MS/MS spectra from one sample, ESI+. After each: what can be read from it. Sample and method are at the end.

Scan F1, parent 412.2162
MEDIUM [5-20%]: 131.0848 [C10H11+],145.1015 [C11H13+],149.0963 [C10H13O+],153.0902,160.0409,163.1105,171.1165 [C13H15+],177.0925,187.0620,187.1489 [C14H19+],191.1406,229.1587 [C16H21O+ loss of C5H13NO4S],235.1322 [C14H19O3+ loss of C7H15NO2S],291.1947,292.2023,325.1821 | STRONG [20-50%]: 140.0529 [C7H10NS+],151.0754 [C9H11O2+],188.0746 [C8H14NO2S+],189.1279 [C13H17O+],191.1073 [C12H15O2+],204.0686 [C8H14NO3S+],207.1380 [C13H19O2+],209.1528,248.1725,412.2146 [C21H34NO5S+ (precursor)] | VERY STRONG [above 50% of base peak]: 186.0588 [C8H12NO2S+],247.1694 [C16H23O2+ loss of C5H11NO3S]
Ion formula probably C21H34NO5S+. Confidence 0.65. Eluted at 4.3 min.

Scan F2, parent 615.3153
WEAK [below 5%]: 180.1008,184.0718 [C7H10N3O3+] | MEDIUM [5-20%]: 190.0826 [C6H12N3O4+],202.0844 [C10H13NNaO2+],281.1682,303.1574,313.1545 [C18H21N2O3+],315.1700 [C18H23N2O3+],321.1598 [C20H21N2O2+],322.1603 [C24H20N+],323.1656 [C21H23O3+],326.1577 [C14H25NNaO6+],327.1694 [C17H24N2NaO3+],331.1509,335.1792 [C26H23+],367.1624,373.1842 [C17H26N4NaO4+],446.2400,492.2443,493.2468,571.3284 [C32H44N4NaO4+ loss of CO2],613.2971 | STRONG [20-50%]: 325.1507 [C14H21N4O5+],366.1555 [C19H23N2NaO4+•],490.2333,491.2369 | VERY STRONG [above 50% of base peak]: 365.1493 [C21H21N2O4+],615.3170 [C33H44N4NaO6+ (precursor)]
Tentatively Urobilinogen, CCC1=C(C)C(Cc2[nH]c(Cc3[nH]c(CC4NC(=O)C(C)=C4CC)c(C)c3CCC(=O)O)c(CCC(=O)O)c2C)NC1=O (C33H44N4O6, [M+Na]+). Confidence 0.60. Eluted at 4.5 min.
Chance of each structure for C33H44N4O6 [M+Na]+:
  Urobilinogen, CCC1=C(C)C(Cc2[nH]c(Cc3[nH]c(CC4NC(=O)C(C)=C4CC)c(C)c3CCC(=O)O)c(CCC(=O)O)c2C)NC1=O (60%)
  CCC1=C(C)C(Cc2[nH]c(Cc3[nH]c(CC4NC(=O)C(CC)=C4C)c(C)c3CCC(=O)O)c(CCC(=O)O)c2C)NC1=O (5%)
  other (35%)

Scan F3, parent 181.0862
WEAK [below 5%]: 92.0574,97.9675,105.0710,107.0484,107.0869,122.0715,137.0367,139.0731 | MEDIUM [5-20%]: 79.0550 [C6H7+ loss of C4H6O3],121.0651 [C8H9O+ loss of C2H4O2],136.0852 | STRONG [20-50%]: 91.0547 [C7H7+ loss of C3H6O3] | VERY STRONG [above 50% of base peak]: 135.0802 [C9H11O+ loss of CH2O2]
C10H13O3+; most likely C10H12O3 as [M+H]+. No structure assigned. Confidence 0.90. Eluted at 3.6 min.

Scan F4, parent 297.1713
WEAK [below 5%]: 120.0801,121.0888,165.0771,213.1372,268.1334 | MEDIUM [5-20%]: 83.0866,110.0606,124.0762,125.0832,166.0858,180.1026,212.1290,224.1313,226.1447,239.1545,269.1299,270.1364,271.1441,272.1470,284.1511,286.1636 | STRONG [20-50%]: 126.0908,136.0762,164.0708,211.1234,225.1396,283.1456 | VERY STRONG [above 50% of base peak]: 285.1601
Low-mass fragments fit 136.0762 C8H10NO+, 124.0762 C7H10NO+, 110.0606 C6H8NO+. No formula scored well. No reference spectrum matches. Eluted at 4.5 min.

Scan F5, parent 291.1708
WEAK [below 5%]: 158.0614,172.0760 [C11H10NO+ loss of C5H13NO2],185.0480,201.0766 | MEDIUM [5-20%]: 110.0711,173.0839 [C11H11NO+•],174.0544 [C10H8NO2+ loss of C6H15NO],175.0639 [C10H9NO2+•],191.0902,200.0723,232.0964 [C13H14NO3+ loss of C3H9N] | VERY STRONG [above 50% of base peak]: 190.0867 [C11H12NO2+ loss of C5H11NO]
C16H23N2O3+; most likely C16H23N2O3 as [M]+. No structure assigned. Confidence 0.88. Eluted at 4.0 min.
Chance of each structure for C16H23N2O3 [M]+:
  COC(=O)C(Cc1c[nH]c2ccc(OC)cc12)[N+](C)(C)C (in silico) (21%)
  other (79%)

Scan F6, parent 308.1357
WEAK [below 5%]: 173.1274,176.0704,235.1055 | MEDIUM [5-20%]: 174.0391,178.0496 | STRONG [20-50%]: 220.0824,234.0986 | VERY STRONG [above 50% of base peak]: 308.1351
No formula scored well. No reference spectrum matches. Eluted at 0.9 min.

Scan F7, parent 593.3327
WEAK [below 5%]: 271.1443,346.1776,379.2456,467.2380 | MEDIUM [5-20%]: 466.2358,468.2485 [C26H34N3O5+ loss of C7H11NO],469.2557,470.2597,591.3186 | STRONG [20-50%]: 345.1773,593.3336 [C33H45N4O6+ (precursor)] | VERY STRONG [above 50% of base peak]: 343.1660 [C19H23N2O4+],344.1732 [C19H24N2O4+•]
C33H45N4O6+; most likely C33H44N4O6 as [M+H]+. No structure assigned. Class: Tetrapyrroles and derivatives. Confidence 0.73. Eluted at 4.6 min.
Chance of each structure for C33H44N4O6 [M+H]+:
  CCC1=C(C)C(Cc2[nH]c(C=C3N=C(CC4NC(=O)C(C)C4CC)C(C)=C3CCC(=O)O)c(CCC(=O)O)c2C)NC1=O (in silico) (16%)
  other (84%)

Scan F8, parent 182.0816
WEAK [below 5%]: 79.0544 [C6H7+ loss of C3H5NO3],92.0579,96.0517,97.9675,103.0549 [C8H7+ loss of CH5NO3],105.0453,109.0654,113.9635,118.0641,120.0521,134.0980,137.0789,162.0900,164.1077,165.0532 | MEDIUM [5-20%]: 106.0650 [C7H8N+ loss of C2H4O3],107.0494 [C7H7O+ hydroxybenzyl],107.0693,120.0818 [C8H10N+ phenylalanine immonium],122.0922,123.0437 [C7H7O2+ loss of C2H5NO],147.0446 [C9H7O2+ loss of H2O + NH3] | STRONG [20-50%]: 95.0494 [C6H7O+ (piece *c1ccc(O)cc1)],119.0487 [C8H7O+ loss of CH5NO2],136.0759 [C8H10NO+ tyrosine immonium],180.1021 | VERY STRONG [above 50% of base peak]: 91.0546 [C7H7+ benzyl/tropylium],121.0886 [C8H11N+•]
[M+H]+ of C9H11NO3, probably Tyrosine, NC(Cc1ccc(O)cc1)C(=O)O. Confidence 0.82. Eluted at 0.8 min.
Chance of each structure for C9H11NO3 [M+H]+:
  Tyrosine, NC(Cc1ccc(O)cc1)C(=O)O (82%)
  other (18%)

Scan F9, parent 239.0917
WEAK [below 5%]: 129.0671,133.0735,134.0716,152.0803,165.0955,195.0990 | MEDIUM [5-20%]: 91.0543 [C7H7+ loss of C5H8O5],93.0724,105.0708 [C8H9+ loss of C4H6O5],107.0851 [C8H11+ loss of C4H4O5],109.0657 [C7H9O+ loss of C5H6O4],117.0709 [C9H9+ loss of C3H6O5],119.0867 [C9H11+ loss of C3H4O5],131.0855 [C10H11+ loss of C2H4O5],136.0836,137.0971 [C9H13O+ loss of C3H2O4],147.0818,149.0606 [C9H9O2+ loss of C3H6O3],159.0821,163.0733,177.0907 [C11H13O2+ loss of CH2O3],179.0681 | STRONG [20-50%]: 137.0586,148.0874,149.0956 [C10H13O+ loss of C2H2O4],193.0863 [C11H13O3+ loss of CH2O2] | VERY STRONG [above 50% of base peak]: 135.0800 [C9H11O+ loss of C3H4O4],151.0753 [C9H11O2+ loss of C3H4O3]
C12H15O5+; most likely C12H14O5 as [M+H]+. No structure assigned. Confidence 0.74. Eluted at 3.4 min.

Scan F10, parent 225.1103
MEDIUM [5-20%]: 79.0551 [C6H7+ loss of C4H11NaO4],91.0548 [C7H7+ loss of C3H11NaO4],105.0708 [C8H9+ loss of C2H9NaO4],109.0657 [C7H9O+ loss of C3H9NaO3],117.0708 [C9H9+ loss of CH9NaO4],131.0842,134.0731 [C9H10O+•],138.0597,161.0939 [C9H14NaO+ loss of CH2O2 + H2O],165.0522 [C7H10NaO3+ loss of C3H8O] | STRONG [20-50%]: 121.0655 [C8H9O+ loss of C2H9NaO3],123.0441 [C7H7O2+ loss of C3H11NaO2],135.0813 [C9H11O+ loss of CH7NaO3],179.0699 | VERY STRONG [above 50% of base peak]: 137.0600 [C8H9O2+ loss of C2H9NaO2]
Ion formula probably C10H18NaO4+. The call may need more than this one scan. Confidence 0.56. Eluted at 3.8 min.

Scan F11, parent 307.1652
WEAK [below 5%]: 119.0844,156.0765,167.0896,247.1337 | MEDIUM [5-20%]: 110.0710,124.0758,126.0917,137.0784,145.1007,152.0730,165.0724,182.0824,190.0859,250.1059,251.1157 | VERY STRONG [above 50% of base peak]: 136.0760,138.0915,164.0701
Low-mass fragments fit 138.0915 C8H12NO+, 136.0760 C8H10NO+, 126.0917 C7H12NO+, 124.0758 C7H10NO+, 110.0710 C5H8N3+. No formula scored well. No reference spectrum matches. Eluted at 4.1 min.

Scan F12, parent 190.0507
WEAK [below 5%]: 117.0533,145.0468 | MEDIUM [5-20%]: 89.0399,163.0565 | STRONG [20-50%]: 116.0499 [C8H6N+ loss of C2H2O3],144.0447 [C9H6NO+ loss of CH2O2] | VERY STRONG [above 50% of base peak]: 162.0549 [C9H8NO2+ loss of CO]
[M+H]+ of C10H7NO3, probably Kynurenic acid, O=C(O)c1cc(=O)c2ccccc2[nH]1. Class: Quinolines and derivatives. Confidence 0.79. Eluted at 3.1 min.
Chance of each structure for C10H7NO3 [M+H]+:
  Kynurenic acid, O=C(O)c1cc(=O)c2ccccc2[nH]1 (79%)
  8-hydroxy-2-quinolinecarboxylic acid, O=C(O)c1ccc2cccc(O)c2n1 (5%)
  other (16%)

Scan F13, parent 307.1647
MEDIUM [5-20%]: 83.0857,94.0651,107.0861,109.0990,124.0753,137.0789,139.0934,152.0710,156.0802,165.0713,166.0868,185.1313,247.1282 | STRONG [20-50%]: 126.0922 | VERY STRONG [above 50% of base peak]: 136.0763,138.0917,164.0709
Low-mass fragments fit 166.0868 C9H12NO2+, 152.0710 C8H10NO2+, 138.0917 C8H12NO+, 136.0763 C8H10NO+, 107.0861 C8H11+, 94.0651 C6H8N+, 83.0857 C6H11+. Tentative formulas, best first: C16H23N2O4+ 0.32. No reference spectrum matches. Eluted at 4.1 min.

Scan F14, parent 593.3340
WEAK [below 5%]: 285.1604,346.1796 | MEDIUM [5-20%]: 469.2559,470.2604 | STRONG [20-50%]: 345.1768,468.2498 [C26H34N3O5+ loss of C7H11NO],593.3333 [C33H45N4O6+ (precursor)] | VERY STRONG [above 50% of base peak]: 343.1661 [C19H23N2O4+],344.1734 [C19H24N2O4+•]
C33H45N4O6+; most likely C33H44N4O6 as [M+H]+. No structure assigned. Confidence 0.74. Eluted at 4.5 min.
Chance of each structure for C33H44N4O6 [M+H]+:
  CCC1=C(C)C(Cc2[nH]c(C=C3N=C(CC4NC(=O)C(C)C4CC)C(C)=C3CCC(=O)O)c(CCC(=O)O)c2C)NC1=O (in silico) (16%)
  other (84%)

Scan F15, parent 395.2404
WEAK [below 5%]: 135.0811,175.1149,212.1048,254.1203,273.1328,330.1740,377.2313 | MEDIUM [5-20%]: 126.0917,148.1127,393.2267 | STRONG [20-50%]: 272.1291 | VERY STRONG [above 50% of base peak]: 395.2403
Low-mass fragments fit 148.1127 C10H14N+, 135.0811 C9H11O+, 126.0917 C7H12NO+. Tentative formulas, best first: C17H35N2O8+ 0.12. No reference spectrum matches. Eluted at 4.2 min.

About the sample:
Source: Kyphosus
MS platform: maXis
Preparation in this study: Digesta homogenized in 50% MeOH/H2O (1:20 w/v), extracted at 4 C, dried, reconstituted with sulfadimethoxine internal standard. Kinetex polar C18 column, water/acetonitrile with 0.1% formic acid, Bruker maXis HD qToF, ESI positive, DDA.
Gut section: hindgut 3
Method: polar C18, ESI positive, DDA, maXis HD
Extract: 50% MeOH/H2O
Material: gut digesta
Dataset: Fishgut Samples from Kona June 2019
